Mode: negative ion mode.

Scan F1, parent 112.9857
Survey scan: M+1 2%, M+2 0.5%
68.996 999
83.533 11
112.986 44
Losses from the precursor: CO2 to 68.996. Likely Trifluoroacetic acid, O=C(O)C(F)(F)F (C2HF3O2, [M-H]-). A better scan would help confirm this. Confidence 0.76. Eluted at 260 s. CE 57.
Possible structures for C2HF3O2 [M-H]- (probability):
Trifluoroacetic acid, O=C(O)C(F)(F)F: 0.76
something else: 0.24

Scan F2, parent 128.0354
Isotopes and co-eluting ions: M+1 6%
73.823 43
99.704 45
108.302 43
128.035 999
Composition C5H6NO3-; not identified further. A better scan would help confirm this. Eluted at 261 s. CE 57.

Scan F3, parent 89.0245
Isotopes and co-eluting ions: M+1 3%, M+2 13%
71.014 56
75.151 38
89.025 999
Losses from the precursor: H2O to 71.014. Ion C3H5O3-, likely [M-H]- of C3H6O3; structure open. A better scan would help confirm this. Confidence 0.82. Eluted at 261 s. CE 57.
Possible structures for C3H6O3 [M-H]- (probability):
Dihydroxyacetone, O=C(CO)CO: 0.14
Lactic acid, CC(O)C(=O)O: 0.08
something else: 0.78

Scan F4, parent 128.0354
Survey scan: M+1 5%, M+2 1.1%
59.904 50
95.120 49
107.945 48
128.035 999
Ion formula probably C5H6NO3-. Eluted at 266 s. CE 57.

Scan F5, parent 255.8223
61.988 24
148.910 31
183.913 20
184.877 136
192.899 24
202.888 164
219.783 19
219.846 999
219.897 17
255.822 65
Likely inorganic or metal-containing ion. Confidence 0.80. Eluted at 266 s. CE 57.

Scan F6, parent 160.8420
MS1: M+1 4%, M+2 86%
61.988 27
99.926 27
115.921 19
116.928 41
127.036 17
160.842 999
Likely inorganic or metal-containing ion. Confidence 0.80. Eluted at 268 s. CE 57.

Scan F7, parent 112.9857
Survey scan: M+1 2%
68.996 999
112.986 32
Losses from the precursor: CO2 to 68.996. [M-H]- of C2HF3O2; best candidate, uncertain: Trifluoroacetic acid, O=C(O)C(F)(F)F. Likely class: Carboxylic acids and derivatives. A better scan would help confirm this. Confidence 0.63. Eluted at 269 s. CE 57.
Possible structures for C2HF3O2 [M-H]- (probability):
Trifluoroacetic acid, O=C(O)C(F)(F)F: 0.63
2,2-difluoro-2-hydroxyacetyl fluoride, O=C(F)C(O)(F)F: 0.04
difluoromethyl carbonofluoridate, O=C(F)OC(F)F: 0.03
something else: 0.30

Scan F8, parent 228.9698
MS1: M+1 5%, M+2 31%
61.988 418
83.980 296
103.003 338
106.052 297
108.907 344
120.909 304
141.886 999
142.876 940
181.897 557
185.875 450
Likely inorganic or metal-containing ion. Confidence 0.65. Eluted at 270 s. CE 57.

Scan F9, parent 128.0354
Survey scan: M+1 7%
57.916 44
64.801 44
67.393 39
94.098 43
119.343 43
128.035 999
Composition C5H6NO3-; not identified further. A better scan would help confirm this. Eluted at 271 s. CE 57.

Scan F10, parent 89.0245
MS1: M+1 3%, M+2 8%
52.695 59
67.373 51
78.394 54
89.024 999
Composition C3H5O3-; not identified further. A better scan would help confirm this. Eluted at 271 s. CE 57.

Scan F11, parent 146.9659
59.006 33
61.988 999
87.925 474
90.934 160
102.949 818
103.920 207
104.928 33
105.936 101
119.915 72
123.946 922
Likely inorganic or metal-containing ion. Confidence 0.80. The spectrum may be mixed. Eluted at 272 s. CE 57.

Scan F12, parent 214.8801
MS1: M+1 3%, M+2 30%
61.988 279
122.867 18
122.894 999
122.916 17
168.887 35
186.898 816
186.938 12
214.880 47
Likely inorganic or metal-containing ion. Confidence 0.80. Eluted at 273 s. CE 57.

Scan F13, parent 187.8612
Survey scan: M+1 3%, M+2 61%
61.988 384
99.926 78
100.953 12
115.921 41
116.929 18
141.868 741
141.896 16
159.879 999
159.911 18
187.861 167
Likely inorganic or metal-containing ion. Confidence 0.80. Eluted at 273 s. CE 57.

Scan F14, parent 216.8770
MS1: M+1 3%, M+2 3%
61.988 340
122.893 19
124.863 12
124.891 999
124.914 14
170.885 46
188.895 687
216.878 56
Likely inorganic or metal-containing ion. Confidence 0.80. Eluted at 274 s. CE 57.

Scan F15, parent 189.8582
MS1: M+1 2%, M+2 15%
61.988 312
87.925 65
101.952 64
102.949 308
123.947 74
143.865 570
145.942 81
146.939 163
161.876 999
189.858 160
Likely inorganic or metal-containing ion. Confidence 0.80. Eluted at 275 s. CE 57.

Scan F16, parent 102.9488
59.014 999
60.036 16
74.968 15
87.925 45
Likely inorganic or metal-containing ion. A better scan would help confirm this. Confidence 0.77. The spectrum may be mixed. Eluted at 276 s. CE 57.

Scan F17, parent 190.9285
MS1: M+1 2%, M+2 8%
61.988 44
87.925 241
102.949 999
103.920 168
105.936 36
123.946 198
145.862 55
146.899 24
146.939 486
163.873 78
Likely inorganic or metal-containing ion. Confidence 0.80. Eluted at 276 s. CE 57.

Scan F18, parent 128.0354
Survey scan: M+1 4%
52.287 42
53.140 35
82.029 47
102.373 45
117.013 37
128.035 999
Losses from the precursor: CH2O2 to 82.029. Composition C5H6NO3-; not identified further. A better scan would help confirm this. Eluted at 277 s. CE 57.

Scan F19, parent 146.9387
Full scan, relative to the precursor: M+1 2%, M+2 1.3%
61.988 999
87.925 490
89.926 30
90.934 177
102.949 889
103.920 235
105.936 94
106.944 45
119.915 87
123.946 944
Likely inorganic or metal-containing ion. Confidence 0.80. Eluted at 279 s. CE 57.

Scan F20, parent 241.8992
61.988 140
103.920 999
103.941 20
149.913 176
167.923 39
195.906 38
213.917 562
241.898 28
Likely inorganic or metal-containing ion. Confidence 0.80. Eluted at 280 s. CE 57.

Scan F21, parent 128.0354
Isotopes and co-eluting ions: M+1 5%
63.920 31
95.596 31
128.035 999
Composition C5H6NO3-; not identified further. A better scan would help confirm this. Eluted at 282 s. CE 57.

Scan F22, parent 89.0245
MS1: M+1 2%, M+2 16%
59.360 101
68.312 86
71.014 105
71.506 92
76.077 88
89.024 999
Losses from the precursor: H2O to 71.014. Composition C3H5O3-; not identified further. A better scan would help confirm this. Eluted at 283 s. CE 57.

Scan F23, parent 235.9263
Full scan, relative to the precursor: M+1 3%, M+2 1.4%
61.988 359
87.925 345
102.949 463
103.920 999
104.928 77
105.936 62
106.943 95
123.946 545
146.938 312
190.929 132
Likely inorganic or metal-containing ion. Confidence 0.80. Eluted at 285 s. CE 57.

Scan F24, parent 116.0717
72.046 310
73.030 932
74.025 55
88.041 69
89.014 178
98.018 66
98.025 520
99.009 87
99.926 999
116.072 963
Ion C5H10NO2-, likely [M-H]- of C5H11NO2; structure open. The spectrum may be mixed. Eluted at 286 s. CE 57.

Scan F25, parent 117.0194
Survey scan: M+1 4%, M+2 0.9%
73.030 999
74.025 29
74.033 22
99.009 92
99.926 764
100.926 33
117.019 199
Losses from the precursor: CO2 to 73.030. Main product ions: 99.009 C4H3O3-, 73.030 C3H5O2-. Likely Succinic acid, O=C(O)CCC(=O)O (C4H6O4, [M-H]-). Confidence 0.75. Eluted at 287 s. CE 57.
Possible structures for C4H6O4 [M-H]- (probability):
Succinic acid, O=C(O)CCC(=O)O: 0.75
something else: 0.25

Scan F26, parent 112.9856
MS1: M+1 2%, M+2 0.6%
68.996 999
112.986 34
Losses from the precursor: CO2 to 68.996. [M-H]- of C2HF3O2; best candidate, uncertain: Trifluoroacetic acid, O=C(O)C(F)(F)F. Likely class: Carboxylic acids and derivatives. A better scan would help confirm this. Confidence 0.55. Eluted at 288 s. CE 57.
Possible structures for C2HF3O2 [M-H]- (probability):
Trifluoroacetic acid, O=C(O)C(F)(F)F: 0.55
2,2-difluoro-2-hydroxyacetyl fluoride, O=C(F)C(O)(F)F: 0.05
difluoromethyl carbonofluoridate, O=C(F)OC(F)F: 0.04
something else: 0.36

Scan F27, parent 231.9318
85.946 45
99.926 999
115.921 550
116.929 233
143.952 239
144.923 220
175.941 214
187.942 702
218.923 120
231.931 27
Likely inorganic or metal-containing ion. Confidence 0.80. Eluted at 289 s. CE 57.

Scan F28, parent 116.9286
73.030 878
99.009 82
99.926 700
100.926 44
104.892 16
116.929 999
No annotation. The spectrum may be mixed. Eluted at 292 s. CE 57.

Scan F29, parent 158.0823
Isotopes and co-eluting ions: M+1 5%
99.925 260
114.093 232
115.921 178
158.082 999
Losses from the precursor: CO2 to 114.093. Ion C7H12NO3-, likely [M-H]- of C7H13NO3; structure open. Eluted at 295 s. CE 57.

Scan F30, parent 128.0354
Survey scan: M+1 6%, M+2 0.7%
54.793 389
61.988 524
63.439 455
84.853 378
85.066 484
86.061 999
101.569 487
Composition C5H6NO3-; not identified further. Much of the strong signal is not assigned to this ion. Eluted at 297 s. CE 57.

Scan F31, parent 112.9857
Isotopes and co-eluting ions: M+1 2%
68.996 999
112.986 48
Losses from the precursor: CO2 to 68.996. Likely Trifluoroacetic acid, O=C(O)C(F)(F)F (C2HF3O2, [M-H]-). A better scan would help confirm this. Confidence 0.76. Eluted at 303 s. CE 57.
Possible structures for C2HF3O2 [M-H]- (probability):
Trifluoroacetic acid, O=C(O)C(F)(F)F: 0.76
something else: 0.24

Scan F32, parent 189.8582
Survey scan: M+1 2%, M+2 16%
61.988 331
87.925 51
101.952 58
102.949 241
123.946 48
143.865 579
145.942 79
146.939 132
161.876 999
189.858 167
Likely inorganic or metal-containing ion. Confidence 0.80. Eluted at 305 s. CE 57.

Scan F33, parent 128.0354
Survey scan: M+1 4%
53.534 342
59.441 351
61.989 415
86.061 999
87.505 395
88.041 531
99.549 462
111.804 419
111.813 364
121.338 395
Ion formula probably C5H6NO3-. Much of the strong signal is not assigned to this ion. Eluted at 306 s. CE 57.

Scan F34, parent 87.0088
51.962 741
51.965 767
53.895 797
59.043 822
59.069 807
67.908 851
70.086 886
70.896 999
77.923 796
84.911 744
Ion formula probably C3H3O3-. Much of the strong signal is not assigned to this ion. Eluted at 306 s. CE 57.

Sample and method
Source given for the study: Eggerthella lenta
MS platform: Thermo Q Exactive HF hybrid Orbitrap
Sample: chromatography: HILIC; ACQUITY UPLC BEH Amide (150 x 2.1mm,1.7um); material: Bacterial culture supernatant
Study: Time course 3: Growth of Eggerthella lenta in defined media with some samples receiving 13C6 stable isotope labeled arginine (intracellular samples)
